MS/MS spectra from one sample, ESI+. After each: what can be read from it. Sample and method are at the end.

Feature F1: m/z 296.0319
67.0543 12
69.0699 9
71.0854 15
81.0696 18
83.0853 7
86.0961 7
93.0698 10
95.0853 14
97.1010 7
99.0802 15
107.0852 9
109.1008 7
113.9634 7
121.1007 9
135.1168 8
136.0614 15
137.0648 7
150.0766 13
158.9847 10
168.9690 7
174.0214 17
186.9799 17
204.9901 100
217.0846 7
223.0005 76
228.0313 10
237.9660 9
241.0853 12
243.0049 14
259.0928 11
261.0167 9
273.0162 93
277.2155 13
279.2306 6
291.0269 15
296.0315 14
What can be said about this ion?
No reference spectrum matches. No formula scored well. By mass alone: 95.0853 C7H11+, 93.0698 C7H9+, 86.0961 C5H12N+, 83.0853 C6H11+, 81.0696 C6H9+, 71.0854 C5H11+, 69.0699 C5H9+, 67.0543 C5H7+. RT 44 s.

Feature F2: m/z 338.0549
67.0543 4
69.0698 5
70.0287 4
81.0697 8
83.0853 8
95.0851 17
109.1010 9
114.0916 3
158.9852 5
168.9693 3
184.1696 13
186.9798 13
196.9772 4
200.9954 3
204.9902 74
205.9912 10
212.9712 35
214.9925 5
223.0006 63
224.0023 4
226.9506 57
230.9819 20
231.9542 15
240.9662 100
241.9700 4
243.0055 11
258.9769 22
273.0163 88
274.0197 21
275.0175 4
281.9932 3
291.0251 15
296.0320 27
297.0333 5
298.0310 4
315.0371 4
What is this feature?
Probably not a sample metabolite as such: iron adduct ion, FeC13H18N2O5+. RT 43 s.

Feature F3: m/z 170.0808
69.0698 9 C5H9+
70.0650 8 C4H8N+
72.0443 14 C3H6NO+ loss of C5H6O2
79.0541 16 C6H7+ loss of C2H5NO3
81.0333 8 C5H5O+ loss of C3H7NO2
81.0697 12 C6H9+ loss of C2H3NO3
83.0490 8 C5H7O+ loss of C3H5NO2
85.0282 12 C4H5O2+ loss of C4H7NO
86.0962 10 C5H12N+ loss of C3O3
89.0707 20
95.0489 9 C6H7O+ loss of C2H5NO2
97.0646 16 C6H9O+ loss of C2H3NO2
107.0852 8
109.0282 13 C6H5O2+ loss of C2H7NO
109.0646 8 C7H9O+ loss of CH3NO2
110.0598 77 C6H8NO+ loss of C2H4O2
111.0073 14 C5H3O3+ loss of C3H9N
111.0438 22 C6H7O2+ loss of C2H5NO
123.0437 17 C7H7O2+ loss of CH5NO
123.0801 10
124.0754 27 C7H10NO+ loss of CH2O2
125.0594 20 C7H9O2+ loss of CH3NO
126.0546 8 C6H8NO2+ loss of C2H4O
127.0387 27 C6H7O3+ loss of C2H5N
128.9504 41
133.0757 21
146.9610 50
146.9802 13
148.0180 12
151.0388 11
151.0744 12
151.0864 15
152.0700 63 C8H10NO2+ loss of H2O
153.0544 19 C8H9O3+ loss of NH3
153.0903 8
170.0808 100 C8H12NO3+ (precursor)
What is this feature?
C8H12NO3+; most likely C8H11NO3 as [M+H]+. No structure assigned. RT 47 s.
Chance of each structure for C8H11NO3 [M+H]+: 3-acetyl-5-hydroxy-4,5-dimethyl-1H-pyrrol-2-one, CC(=O)C1=C(C)C(C)(O)NC1=O (0.07); 2,2-dimethyl-3-oxa-7-azabicyclo[4.2.0]octane-4,8-dione, CC1(C)OC(=O)CC2NC(=O)C21 (0.03); not listed (0.90)

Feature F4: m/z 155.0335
53.0388 9 C4H5+
55.0544 2
58.0652 4
67.0542 7 C5H7+ loss of C2O4
71.0126 6 C3H3O2+ loss of C4H4O2
72.9369 31
81.0333 52 C5H5O+ loss of C2H2O3
81.0696 3
82.0366 2
85.0281 2
86.0962 2
90.9474 11
95.0488 2
95.0852 2
96.0441 2
99.0550 3
108.9581 2
109.0281 100 C6H5O2+ loss of CH2O2
109.0645 3
109.1009 4
110.0314 5
113.9633 66
126.0741 2
127.0387 17 C6H7O3+ loss of CO
127.0861 8
128.1066 5
130.0495 2
131.9739 37
136.0390 6
137.0231 17 C7H5O3+ loss of H2O
137.0594 2
138.0180 6
138.0541 2
138.0909 2
145.0604 2
155.0334 12 C7H7O4+ (precursor)
What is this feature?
C7H7O4+; most likely C7H6O4 as [M+H]+. No structure assigned. RT 42 s.

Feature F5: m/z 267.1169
55.0544 2
57.0700 4 C4H9+
67.0542 3
69.0699 4
70.0651 2
71.0855 2
73.0283 3
81.0696 4
83.0490 2
85.0281 1
93.0698 1
95.0490 2
95.0852 5
107.0854 1
109.1013 3
113.9636 1
120.0445 1
122.0541 12
123.0798 3
123.1165 2
135.1168 1
136.0615 100 C5H6N5+
139.0387 1
162.0541 7
165.0659 1
175.0701 4
189.0659 4
191.0811 3
205.0804 79 C6H10N6NaO+ loss of C2H6O2
206.0813 3
219.0758 4
237.0868 7
237.1046 6
244.8854 2
245.0478 1
249.0857 1
Which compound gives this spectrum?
C8H16N6NaO3+; most likely C8H16N6O3 as [M+Na]+. No structure assigned. This scan alone may not settle the call. RT 40 s.
Chance of each structure for C8H16N6O3 [M+Na]+: COCN(COC)c1nc(N)nc(NCO)n1 (0.34); COCNc1nc(NCO)nc(NCOC)n1 (0.07); COCNc1nc(N)nc(N(CO)COC)n1 (0.04); not listed (0.55)

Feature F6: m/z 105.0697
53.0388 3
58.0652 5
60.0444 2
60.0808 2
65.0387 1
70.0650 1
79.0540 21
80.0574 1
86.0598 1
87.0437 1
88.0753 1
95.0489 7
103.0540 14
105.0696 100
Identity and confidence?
Ion formula C8H9+; adduct and structure open. RT 42 s.

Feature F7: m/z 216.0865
57.0701 14 C4H9+
62.0602 19 C2H8NO+
70.0650 19 C4H8N+
74.0235 43 C2H4NO2+
76.0756 58 C3H10NO+
81.0333 91 C5H5O+
81.0697 15 C6H9+
84.0806 34 C5H10N+
85.0645 19 C5H9O+
86.0961 19 C5H12N+
95.0489 22 C6H7O+
95.0853 32 C7H11+
99.0438 18 C5H7O2+
104.0339 22 C3H6NO3+
107.0849 14 C8H11+
109.1008 14 C8H13+
113.0593 25 C6H9O2+
116.1067 96 C6H14NO+ loss of C3O4
130.0859 100 C6H12NO2+ loss of C3H2O3
139.0723 42
144.0651 47 C6H10NO3+ loss of C3H4O2
151.0728 27
151.9369 17
153.0909 14
155.0336 14 C7H7O4+ loss of C2H7NO
155.0698 27 C8H11O3+ loss of CH3NO2
159.0649 20 C7H11O4+ loss of C2H3NO
170.0804 65 C8H12NO3+ loss of CH2O2
172.0962 29 C8H14NO3+ loss of CO2
173.0998 92
174.1008 22
181.0860 16
189.0906 13
198.0759 64 C9H12NO4+ loss of H2O
198.1126 27
216.0867 33 C9H14NO5+ (precursor)
What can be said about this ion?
C9H14NO5+; most likely C9H13NO5 as [M+H]+. No structure assigned. RT 44 s.

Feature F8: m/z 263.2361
57.0701 13 C4H9+
67.0542 36 C5H7+
69.0698 13 C5H9+
71.0854 9 C5H11+
73.0282 22
80.0260 12 C5H4O+•
81.0697 62 C6H9+
83.0852 13 C6H11+
85.0645 9 C5H9O+
93.0697 15 C7H9+
95.0853 70 C7H11+
105.0697 13 C8H9+
107.0851 16 C8H11+
109.1010 52 C8H13+
119.0855 17 C9H11+
120.0572 97
121.1009 19
123.1164 32 C9H15+
124.0392 13
133.1008 20 C10H13+
135.1165 17 C10H15+
137.1324 10 C10H17+
147.1165 20 C11H15+
149.1322 20 C11H17+
161.1320 19 C12H17+
163.1477 14 C12H19+
164.9200 9
165.1635 11 C12H21+ loss of C6H10O
189.1637 10 C14H21+ loss of C4H10O
217.0492 23
217.0853 23
219.0647 20
223.0686 64
245.0799 20
245.2256 68 C18H29+ loss of H2O
263.2360 100 C18H31O+ (precursor)
Best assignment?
Ion formula C18H31O+; adduct and structure open. RT 44 s.

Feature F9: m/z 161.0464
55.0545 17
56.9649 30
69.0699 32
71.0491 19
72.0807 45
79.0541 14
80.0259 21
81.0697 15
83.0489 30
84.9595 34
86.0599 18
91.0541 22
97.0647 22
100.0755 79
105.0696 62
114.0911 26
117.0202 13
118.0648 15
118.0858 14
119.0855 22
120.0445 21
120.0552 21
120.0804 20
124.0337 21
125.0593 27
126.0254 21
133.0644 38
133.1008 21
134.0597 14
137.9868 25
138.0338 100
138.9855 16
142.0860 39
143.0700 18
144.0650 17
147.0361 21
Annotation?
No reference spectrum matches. No formula scored well. By mass alone: 100.0755 C5H10NO+, 97.0647 C6H9O+, 91.0541 C7H7+, 86.0599 C4H8NO+, 83.0489 C5H7O+, 81.0697 C6H9+, 79.0541 C6H7+, 72.0807 C4H10N+, 71.0491 C4H7O+, 69.0699 C5H9+, 55.0545 C4H7+. Often a marker: 91.0541 (benzyl or tropylium); isomers are possible. RT 40 s.

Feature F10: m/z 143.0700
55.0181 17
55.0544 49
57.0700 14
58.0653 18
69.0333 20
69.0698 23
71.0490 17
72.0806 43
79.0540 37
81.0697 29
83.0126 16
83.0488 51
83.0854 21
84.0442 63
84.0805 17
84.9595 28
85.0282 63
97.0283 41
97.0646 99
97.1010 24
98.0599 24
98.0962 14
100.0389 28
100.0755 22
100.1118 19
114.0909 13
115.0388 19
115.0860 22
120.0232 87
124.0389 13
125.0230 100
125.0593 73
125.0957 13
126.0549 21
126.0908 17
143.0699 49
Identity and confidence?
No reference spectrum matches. No formula scored well. Neutral losses: H2O to 125.0593, CH2O2 to 97.0646, C2H6O to 97.0283, C2H4O2 to 83.0488. By mass alone: 125.0593 C7H9O2+, 115.0388 C5H7O3+, 100.0389 C4H6NO2+, 98.0599 C5H8NO+, 97.0646 C6H9O+, 97.0283 C5H5O2+, 85.0282 C4H5O2+, 84.0442 C4H6NO+, 83.0854 C6H11+, 83.0488 C5H7O+, 83.0126 C4H3O2+, 81.0697 C6H9+, 79.0540 C6H7+, 71.0490 C4H7O+, 69.0698 C5H9+, 69.0333 C4H5O+, 57.0700 C4H9+, 55.0544 C4H7+, 55.0181 C3H3O+. Often a marker: 84.0442 (glutamate or glutamine fragment); isomers are possible. RT 44 s.

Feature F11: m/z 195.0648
55.0180 3
57.0700 7
81.0697 15 C6H9+
83.0125 11 C4H3O2+
86.0961 7
93.0696 5 C7H9+
95.0852 3
97.0281 14 C5H5O2+ loss of C5H6O2
97.0645 4 C6H9O+ loss of C4H2O3
100.0390 11
109.0645 16 C7H9O+ loss of C3H2O3
111.0801 17 C7H11O+ loss of C3O3
114.0546 4
115.0386 18 C5H7O3+ loss of C5H4O
124.0390 8
125.0230 54 C6H5O3+ loss of C4H6O
125.0593 34 C7H9O2+ loss of C3H2O2
125.0956 6
126.0545 4
127.0386 6 C6H7O3+ loss of C4H4O
133.0645 5 C9H9O+ loss of CH2O3
135.0801 10
137.0594 36 C8H9O2+ loss of C2H2O2
138.0910 8
139.0386 38 C7H7O3+ loss of C3H4O
139.0749 25 C8H11O2+ loss of C2O2
142.0495 46
143.0335 5 C6H7O4+ loss of C4H4
151.0750 5 C9H11O2+ loss of CO2
153.0905 100
156.1015 11
163.0749 5
171.1009 9
178.0856 7
180.1013 30
181.0854 47
Identity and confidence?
C10H11O4+; most likely C10H10O4 as [M+H]+. No structure assigned. RT 42 s.

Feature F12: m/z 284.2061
55.0544 13 C4H7+
57.0700 52 C4H9+
67.0541 15 C5H7+
69.0698 42 C5H9+
71.0854 32 C5H11+
81.0697 36 C6H9+
83.0853 41 C6H11+
85.1010 22 C6H13+
89.0595 86 C4H9O2+
93.0697 20 C7H9+
95.0853 35 C7H11+
97.0646 14 C6H9O+
97.1009 34 C7H13+
107.0852 19 C8H11+
109.1007 17 C8H13+
111.0801 11 C7H11O+
111.1166 13 C8H15+
121.1010 18
122.0594 9
123.0799 9 C8H11O+
125.0957 10 C8H13O+
133.0856 65 C6H13O3+
135.1166 23 C10H15+
139.1114 13 C9H15O+
149.1321 24 C11H17+
152.0564 12
153.1270 10 C10H17O+
163.1475 11
191.0809 46
219.0760 13
237.0862 52
239.1483 100 C10H23O6+ loss of C2H7N
247.2407 16
249.0864 10
265.2519 10
267.0967 25
Best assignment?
C12H30NO6+; most likely C12H26O6 as [M+NH4]+. No structure assigned. This scan alone may not settle the call. RT 42 s.
Chance of each structure for C12H26O6 [M+NH4]+: 3,6,9,12,15-Pentaoxaheptadecan-1-ol, CCOCCOCCOCCOCCOCCO (0.49); not listed (0.51)

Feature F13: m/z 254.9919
55.0182 2
57.0700 4 C4H9+
69.0698 4
71.0854 3
74.0057 6 C2H4NS+
81.0697 3
83.0852 3
93.0697 2
95.0851 4
97.0646 2
97.1009 2
102.0005 2
105.9777 36 C2H4NS2+
109.1008 2
120.0113 3
121.1013 3
122.0267 8 C3H8NO2S+
129.9954 3
135.1167 3
137.9499 3
142.0486 5
153.9985 10 C3H8NO2S2+
156.0109 3
174.0215 100 C6H8NO3S+ loss of H3NS2
175.0246 4
179.0816 3
195.1125 11
203.9779 16 C6H6NO3S2+ loss of H5NS
207.0759 3
210.0864 2
219.0769 4
219.2100 2
226.9967 3
237.0862 5
237.9654 29 C6H8NO3S3+ loss of NH3
254.9922 9 C6H11N2O3S3+ (precursor)
Identity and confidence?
C6H11N2O3S3+; most likely C6H10N2O3S3 as [M+H]+. No structure assigned. RT 40 s.
Chance of each structure for C6H10N2O3S3 [M+H]+: NC1CSSSCC(C(=O)O)NC1=O (in silico) (0.11); not listed (0.89)

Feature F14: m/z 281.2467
55.0544 26 C4H7+
57.0700 30 C4H9+
67.0542 24 C5H7+
69.0698 77 C5H9+
71.0854 17 C5H11+
81.0697 47 C6H9+
83.0853 66 C6H11+
93.0697 15 C7H9+
95.0853 56 C7H11+
97.1010 73 C7H13+
107.0854 18 C8H11+
109.1009 40 C8H13+
111.1166 40 C8H15+
117.9583 18
119.0853 21 C9H11+
121.1009 23
123.1165 19 C9H15+
133.1009 30 C10H13+
135.1167 19 C10H15+
136.0614 100
136.0752 33
140.9743 15
147.1164 24 C11H15+
149.1321 19 C11H17+
158.9847 57
161.1322 21
162.0406 60
163.1473 15 C12H19+
165.1270 15 C11H17O+
172.0053 17
172.0963 27
175.1477 21
241.0264 20
245.2257 60 C18H29+ loss of 2 H2O
258.0915 21
263.2363 44 C18H31O+ loss of H2O
What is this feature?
Ion formula C18H33O2+; adduct and structure open. Likely class: Fatty Acyls. RT 45 s.

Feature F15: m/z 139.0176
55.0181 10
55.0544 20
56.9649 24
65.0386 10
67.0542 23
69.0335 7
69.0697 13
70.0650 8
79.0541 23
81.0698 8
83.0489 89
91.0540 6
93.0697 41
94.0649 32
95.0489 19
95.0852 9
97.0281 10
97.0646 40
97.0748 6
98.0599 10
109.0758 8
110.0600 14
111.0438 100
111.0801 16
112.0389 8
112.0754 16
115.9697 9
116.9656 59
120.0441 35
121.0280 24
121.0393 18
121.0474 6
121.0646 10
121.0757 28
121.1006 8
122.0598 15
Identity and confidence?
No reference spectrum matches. No formula scored well. By mass alone: 65.0386 C5H5+, 55.0544 C4H7+. RT 38 s.

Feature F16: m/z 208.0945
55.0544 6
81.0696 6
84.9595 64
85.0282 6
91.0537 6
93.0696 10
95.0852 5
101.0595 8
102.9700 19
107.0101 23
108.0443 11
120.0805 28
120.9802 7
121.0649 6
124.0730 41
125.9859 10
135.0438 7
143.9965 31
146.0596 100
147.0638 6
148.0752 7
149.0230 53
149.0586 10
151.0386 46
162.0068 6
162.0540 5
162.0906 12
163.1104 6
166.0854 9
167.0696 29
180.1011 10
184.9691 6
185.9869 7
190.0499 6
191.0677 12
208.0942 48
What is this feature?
Best ion formula, uncertain: C9H15NNaO3+. This spectrum alone may not be enough to confirm it. RT 46 s.

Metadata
Species: Alternaria
MS platform: Q Exactive
Material: fungal culture extract
Extract: ethyl acetate
Time: 3 weeks
Method: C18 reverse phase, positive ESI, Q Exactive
Study: Chemical and Genetic Fungal Diversity
Accession: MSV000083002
